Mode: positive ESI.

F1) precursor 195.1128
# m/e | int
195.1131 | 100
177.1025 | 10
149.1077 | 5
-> C10H15N2O2+; most likely C10H14N2O2 as [M+H]+. No structure assigned.
Candidates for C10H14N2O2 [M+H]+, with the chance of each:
- Cc1nc(C)c(CCC(=O)O)nc1C (in silico): 0.14
- other: 0.86
Fragment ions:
- m/z 149.1077 C9H13N2+ loss of CH2O2
- m/z 177.1025 C10H13N2O+ loss of H2O
- m/z 195.1131 precursor

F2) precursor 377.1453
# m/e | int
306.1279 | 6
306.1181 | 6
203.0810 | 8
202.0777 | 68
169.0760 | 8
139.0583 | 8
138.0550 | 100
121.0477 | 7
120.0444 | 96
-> Ion formula probably C17H21N4O6+.
Fragment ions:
- m/z 120.0444 C7H6NO+
- m/z 138.0550 C7H8NO2+
- m/z 169.0760 C11H9N2+

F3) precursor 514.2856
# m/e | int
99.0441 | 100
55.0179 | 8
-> C22H44NO12+; most likely C22H40O12 as [M+NH4]+. No structure assigned. Likely class: Carboxylic acids and derivatives.
Candidates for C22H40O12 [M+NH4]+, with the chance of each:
- C=CC(=O)OCCOCCOCCOCCOCCOCCOCCOCCOCCC(=O)O: 0.06
- O=C1CCOCCOCCOCCOCCOC(=O)CCOCCOCCOCCOCCO1 (in silico): 0.05
- other: 0.89
Fragment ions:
- m/z 55.0179 C3H3O+
- m/z 99.0441 C5H7O2+

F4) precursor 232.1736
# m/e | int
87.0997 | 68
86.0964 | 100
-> C11H23N2O3+; most likely C11H22N2O3 as [M+H]+. No structure assigned. Likely class: Carboxylic acids and derivatives. What was isolated is the M+1 isotope of that ion.

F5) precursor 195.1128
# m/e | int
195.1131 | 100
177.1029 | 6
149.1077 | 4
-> C10H15N2O2+; most likely C10H14N2O2 as [M+H]+. No structure assigned.
Candidates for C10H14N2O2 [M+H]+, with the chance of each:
- Cc1nc(C)c(CCC(=O)O)nc1C (in silico): 0.14
- other: 0.86
Fragment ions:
- m/z 149.1077 C9H13N2+ loss of CH2O2
- m/z 177.1029 C10H13N2O+ loss of H2O
- m/z 195.1131 precursor

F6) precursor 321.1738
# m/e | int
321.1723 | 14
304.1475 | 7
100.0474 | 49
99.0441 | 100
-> Tentatively Tetraethylene glycol diacrylate, C=CC(=O)OCCOCCOCCOCCOC(=O)C=C (C14H22O7, [M+NH4]+). What was isolated is the M+1 isotope of that ion.

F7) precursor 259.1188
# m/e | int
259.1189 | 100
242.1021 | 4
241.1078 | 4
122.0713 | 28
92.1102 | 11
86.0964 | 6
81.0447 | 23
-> C13H15N4O2+; most likely C13H14N4O2 as [M+H]+. No structure assigned.
Candidates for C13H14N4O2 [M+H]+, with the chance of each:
- Cc1ncc(CNc2ccc(C(=O)O)cc2)c(N)n1 (in silico): 0.15
- other: 0.85
Fragment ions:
- m/z 81.0447 C4H5N2+
- m/z 122.0713 C6H8N3+
- m/z 241.1078 C13H13N4O+ loss of H2O
- m/z 259.1189 precursor

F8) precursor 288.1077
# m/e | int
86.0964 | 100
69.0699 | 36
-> Ion formula C12H18NO7+; adduct and structure open. This ion alone may not settle the call.
Fragment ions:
- m/z 69.0699 C5H9+
- m/z 86.0964 C5H12N+
